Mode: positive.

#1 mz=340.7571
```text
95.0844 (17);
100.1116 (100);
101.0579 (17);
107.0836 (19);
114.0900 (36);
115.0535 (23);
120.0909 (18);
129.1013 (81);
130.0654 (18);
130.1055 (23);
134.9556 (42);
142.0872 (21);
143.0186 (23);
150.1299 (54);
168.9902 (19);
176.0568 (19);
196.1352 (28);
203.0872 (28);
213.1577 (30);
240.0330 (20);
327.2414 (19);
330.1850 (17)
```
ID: Fragments with one fitting formula: 100.1116 C6H14N+. tR 535 s.

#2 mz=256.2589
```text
95.0845 (100) C7H11+;
95.1241 (3);
96.0865 (4);
97.1000 (16) C7H13+;
98.0953 (5) C6H12N+;
101.9477 (4);
105.0674 (4);
107.0823 (5);
109.1002 (25) C8H13+;
110.1029 (3);
112.1106 (3);
112.1333 (3);
123.1166 (11) C9H15+;
126.1271 (2);
133.0729 (2);
133.0981 (2);
134.9769 (2);
137.1316 (2);
217.1331 (2);
238.2531 (30) C16H32N+ (H2O lost);
239.2558 (6)
```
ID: Ion formula probably C16H34NO+. This ion alone may not settle the call. Estimated probability 0.57. tR 540 s.

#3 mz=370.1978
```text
98.0943 (10) C6H12N+;
100.1106 (100) C6H14N+;
101.0578 (15) C5H9O2+;
105.0316 (10);
115.0495 (11);
128.1057 (29) C7H14NO+;
129.1009 (32);
130.0866 (13) C6H12NO2+;
147.1123 (10);
172.0400 (9);
177.1514 (16);
206.0150 (10);
213.1562 (10);
221.0954 (10) C11H18NaOS+;
225.1978 (20);
239.1602 (12);
241.1981 (10) C15H29S+;
249.0897 (14);
269.0955 (10);
316.2646 (10);
366.3016 (12);
368.2453 (9)
```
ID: Likely formula C17H33NO4S ([M+Na]+, ion C17H33NNaO4S+). This ion alone may not settle the call. Estimated probability 0.77. tR 556 s.

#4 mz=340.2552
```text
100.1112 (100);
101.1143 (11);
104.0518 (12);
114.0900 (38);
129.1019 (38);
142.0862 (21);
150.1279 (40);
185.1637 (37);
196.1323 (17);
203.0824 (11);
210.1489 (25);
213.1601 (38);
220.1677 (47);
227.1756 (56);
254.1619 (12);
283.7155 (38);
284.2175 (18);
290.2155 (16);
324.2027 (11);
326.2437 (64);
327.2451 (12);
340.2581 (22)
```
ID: Candidate ion formulas, none certain: C18H34N3O3+ (78% of fragment height). Fragments with one fitting formula: 150.1279 C10H16N+, 100.1112 C6H14N+. tR 527 s.

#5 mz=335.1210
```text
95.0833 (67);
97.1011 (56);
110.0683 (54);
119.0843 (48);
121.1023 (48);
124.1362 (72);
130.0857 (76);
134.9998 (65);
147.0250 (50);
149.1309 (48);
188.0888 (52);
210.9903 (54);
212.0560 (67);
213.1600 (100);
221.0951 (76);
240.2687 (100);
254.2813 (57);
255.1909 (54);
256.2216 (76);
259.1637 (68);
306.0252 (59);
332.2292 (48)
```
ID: Ion formula probably C16H19N2O6+. A better scan would help confirm this. tR 559 s.

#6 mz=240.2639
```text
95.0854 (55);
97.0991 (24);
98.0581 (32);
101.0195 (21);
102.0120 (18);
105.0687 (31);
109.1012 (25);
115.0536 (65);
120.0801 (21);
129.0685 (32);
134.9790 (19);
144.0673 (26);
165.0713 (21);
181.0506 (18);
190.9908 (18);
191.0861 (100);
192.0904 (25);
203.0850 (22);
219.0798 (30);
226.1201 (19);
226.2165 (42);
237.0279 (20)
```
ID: Fragments with one fitting formula: 97.0991 C7H13+. tR 564 s.

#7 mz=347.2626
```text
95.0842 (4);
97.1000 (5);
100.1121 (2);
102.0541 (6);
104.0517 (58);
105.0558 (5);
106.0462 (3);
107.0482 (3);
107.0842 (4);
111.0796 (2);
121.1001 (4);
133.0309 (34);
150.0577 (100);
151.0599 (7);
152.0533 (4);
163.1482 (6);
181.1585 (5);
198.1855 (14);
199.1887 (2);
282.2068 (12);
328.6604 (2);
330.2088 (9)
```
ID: Fragments with one fitting formula: 102.0541 C4H8NO2+, 97.1000 C7H13+. tR 551 s.

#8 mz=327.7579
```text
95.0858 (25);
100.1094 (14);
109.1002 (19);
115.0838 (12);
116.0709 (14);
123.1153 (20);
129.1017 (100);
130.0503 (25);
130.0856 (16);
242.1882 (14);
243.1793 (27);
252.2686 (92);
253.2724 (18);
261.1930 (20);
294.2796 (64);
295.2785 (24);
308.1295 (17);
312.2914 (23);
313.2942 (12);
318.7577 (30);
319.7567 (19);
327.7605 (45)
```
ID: Fragments with one fitting formula: 116.0709 C5H10NO2+, 95.0858 C7H11+. tR 528 s.

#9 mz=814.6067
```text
100.1111 (4) C6H14N+;
117.0899 (3);
133.0857 (6);
142.0841 (3);
177.1119 (3);
185.1651 (6) C10H21N2O+;
196.1335 (10) C11H18NO2+;
210.1494 (10) C12H20NO2+;
213.1606 (11);
214.1619 (3);
227.1767 (4);
326.2439 (100);
327.2477 (16);
340.2596 (23);
341.2630 (3);
439.3277 (36);
440.3300 (11);
453.3438 (18);
454.3455 (4);
566.4264 (15);
567.4277 (5);
693.5224 (4)
```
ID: Ion formula probably C45H80N7O6+. Estimated probability 0.51. tR 550 s.

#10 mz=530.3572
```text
95.0847 (6) C7H11+;
101.1060 (4) C5H13N2+;
102.0665 (8) C3H8N3O+;
104.0519 (50) C4H10NS+;
123.1160 (3);
124.0802 (8);
129.1019 (30);
130.0856 (48) C6H12NO2+;
131.0887 (6);
133.0858 (9);
147.1124 (100) C6H15N2O2+;
148.1168 (6);
177.1111 (3);
193.1950 (7) C14H25+;
217.1946 (9);
235.2056 (16) C16H27O+;
252.2323 (45) C16H30NO+;
253.2358 (8);
278.1528 (11);
308.2594 (8) C19H34NO2+;
356.2603 (5) C20H38NO2S+;
530.3619 (80) C27H52N3O5S+ precursor
```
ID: Ion formula probably C27H52N3O5S+. Estimated probability 0.65. tR 533 s.
Candidates for C27H51N3O5S [M+H]+, with the chance of each: CCCCCCC=CCCCCCC(O)CC(=O)NC(CCSC)C(=O)NC(CCCCN)C(=O)O (in silico), p=0.19; none of these, p=0.81

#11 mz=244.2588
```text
97.0407 (4);
97.1004 (21) C7H13+;
98.0598 (7);
103.0549 (7);
111.1165 (5) C8H15+;
113.9633 (4);
120.0786 (15);
126.0780 (5);
133.0042 (4);
136.0381 (7);
137.0745 (8);
147.0972 (4);
148.0743 (4);
153.8997 (3);
154.0722 (4);
169.0895 (5);
172.1146 (4);
181.0271 (6);
190.0774 (4);
217.1336 (4);
226.2523 (100) C15H32N+ (H2O lost);
227.2566 (13)
```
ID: Likely formula C15H33NO ([M+H]+, ion C15H34NO+). A better scan would help confirm this. Estimated probability 0.75. tR 549 s.

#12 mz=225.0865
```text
103.0559 (5);
105.0326 (100) C7H5O+;
106.0343 (5);
116.9662 (7);
119.0439 (5) C3H7N2O3+;
120.0811 (7) C8H10N+;
125.0703 (15) C6H9N2O+;
128.9343 (5);
142.0349 (11);
143.0505 (8);
145.9290 (5);
150.0423 (5);
151.0403 (5);
169.0647 (5);
170.0989 (6);
173.1341 (5);
174.9062 (7);
178.0751 (9);
181.1018 (6);
187.0007 (5);
191.0867 (7);
221.0941 (7)
```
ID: Ion formula probably C10H13N2O4+. Estimated probability 0.58. tR 560 s.

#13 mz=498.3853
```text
95.0842 (3);
100.1106 (5) C6H14N+;
102.0663 (10) C3H8N3O+;
124.0800 (7);
129.1012 (26);
130.0857 (60) C6H12NO2+;
131.0904 (4);
133.0854 (5);
147.1122 (100) C6H15N2O2+;
148.1159 (5);
246.1806 (5) C11H24N3O3+;
306.2788 (3);
324.2896 (34) C20H38NO2+;
325.2926 (7);
352.2853 (5);
480.3813 (2);
498.3900 (74) C27H52N3O5+ precursor
```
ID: Likely formula C27H51N3O5 ([M+H]+, ion C27H52N3O5+). Estimated probability 0.80. tR 532 s.

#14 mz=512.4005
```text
101.1060 (2);
129.1018 (21);
130.0858 (52) C6H12NO2+;
131.0889 (3);
147.1123 (97) C6H15N2O2+;
148.1156 (6);
260.1971 (9);
320.2952 (3);
338.3053 (28) C21H40NO2+;
339.3085 (6);
366.2999 (4) C22H40NO3+;
512.4055 (100) C28H54N3O5+ precursor
```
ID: Likely formula C28H53N3O5 ([M+H]+, ion C28H54N3O5+). Estimated probability 0.83. tR 547 s.

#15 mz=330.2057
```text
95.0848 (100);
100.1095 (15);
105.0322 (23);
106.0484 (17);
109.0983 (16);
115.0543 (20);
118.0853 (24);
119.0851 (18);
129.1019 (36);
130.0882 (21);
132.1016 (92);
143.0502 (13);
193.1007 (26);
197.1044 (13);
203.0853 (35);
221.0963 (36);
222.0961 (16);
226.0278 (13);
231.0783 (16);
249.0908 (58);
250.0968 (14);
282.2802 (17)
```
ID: Ion formula probably C17H32NO3S+. This ion alone may not settle the call. Some main peaks are unassigned, so the spectrum may be mixed. tR 557 s.

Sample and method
Source: Photorhabdus or Xenorhabdus
Acquired on: impact
Preparation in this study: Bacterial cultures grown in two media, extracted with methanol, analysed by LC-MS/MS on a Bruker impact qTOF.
This injection: extract: methanol; material: bacterial culture extract; method: Bruker impact qTOF LC-MS/MS
Project: PhotoXeno Thai screen
